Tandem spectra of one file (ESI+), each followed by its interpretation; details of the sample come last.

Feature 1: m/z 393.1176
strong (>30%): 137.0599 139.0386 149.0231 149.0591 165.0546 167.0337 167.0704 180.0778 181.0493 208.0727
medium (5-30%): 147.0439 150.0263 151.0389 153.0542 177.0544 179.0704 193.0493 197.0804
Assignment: Best ion formula, uncertain: C19H21O9+. Retention time: 9.4 min.
Ranked candidates for C19H20O9 [M+H]+: 0.20 COc1cc(C(=O)O)ccc1OC(CO)C(=O)c1cc(OC)c(O)c(OC)c1; 0.07 COc1cc(C(C(=O)O)C(CO)Oc2ccc(C(=O)O)cc2OC)ccc1O; 0.73 something else

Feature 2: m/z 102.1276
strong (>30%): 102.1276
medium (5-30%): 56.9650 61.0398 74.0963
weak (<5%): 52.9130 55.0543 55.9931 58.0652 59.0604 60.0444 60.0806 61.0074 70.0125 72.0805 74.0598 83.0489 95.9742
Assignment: [M+H]+ of C6H15N; best candidate, uncertain: Triethylamine, CCN(CC)CC. Retention time: 9.4 min.

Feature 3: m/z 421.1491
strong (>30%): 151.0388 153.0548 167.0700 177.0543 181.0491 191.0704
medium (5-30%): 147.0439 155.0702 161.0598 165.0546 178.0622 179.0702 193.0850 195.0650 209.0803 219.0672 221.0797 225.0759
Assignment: Ion C21H25O9+, likely [M+H]+ of C21H24O9; structure open. Retention time: 9.4 min.

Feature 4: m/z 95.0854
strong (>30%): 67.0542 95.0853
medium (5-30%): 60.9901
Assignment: Ion formula C7H11+; adduct and structure open. A better scan would help confirm this. Retention time: 9.3 min.
Ranked candidates for C7H12O [M+H-H2O]+: 0.12 2E,4Z-Heptadien-1-ol, CCC=CC=CCO; 0.88 something else

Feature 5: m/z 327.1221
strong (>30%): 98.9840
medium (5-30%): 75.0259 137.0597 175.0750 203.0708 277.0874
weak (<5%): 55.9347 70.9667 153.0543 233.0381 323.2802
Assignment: Ion formula C19H19O5+; adduct and structure open. A better scan would help confirm this. Much of the strong signal is not assigned to this ion. Retention time: 9.4 min.

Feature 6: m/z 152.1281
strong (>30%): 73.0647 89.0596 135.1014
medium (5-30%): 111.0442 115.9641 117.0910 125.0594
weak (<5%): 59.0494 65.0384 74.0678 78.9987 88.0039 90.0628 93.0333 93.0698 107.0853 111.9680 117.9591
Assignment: [M+NH4]+ of C6H14O3; best candidate, uncertain: 2-(2-Ethoxyethoxy)ethanol, CCOCCOCCO. Likely class: Organooxygen compounds. Retention time: 9.4 min.
Ranked candidates for C6H14O3 [M+NH4]+: 0.50 2-(2-Ethoxyethoxy)ethanol, CCOCCOCCO; 0.50 something else

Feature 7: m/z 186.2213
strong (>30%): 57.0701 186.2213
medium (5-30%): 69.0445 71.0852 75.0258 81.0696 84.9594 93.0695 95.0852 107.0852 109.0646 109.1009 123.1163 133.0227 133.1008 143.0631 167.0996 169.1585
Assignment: Ion formula C12H28N+; adduct and structure open. Retention time: 9.4 min.

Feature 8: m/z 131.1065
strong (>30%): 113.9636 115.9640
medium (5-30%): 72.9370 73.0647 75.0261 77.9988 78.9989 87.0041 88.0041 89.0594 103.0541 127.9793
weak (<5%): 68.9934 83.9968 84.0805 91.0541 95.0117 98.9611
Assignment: Best ion formula, uncertain: C7H15O2+. This ion alone may not settle the call. Much of the strong signal is not assigned to this ion. Retention time: 9.4 min.

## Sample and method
Listed for the study as a whole: Bacteria, Fungi
Acquired on: Q Exactive Plus
This injection: extract: 50% methanol soak; material: wood shavings extract; method: reverse phase LC-MS/MS, Q Exactive Plus
Project: Chemical composition of material extractives influences microbial growth and dynamics on wetted wood materials
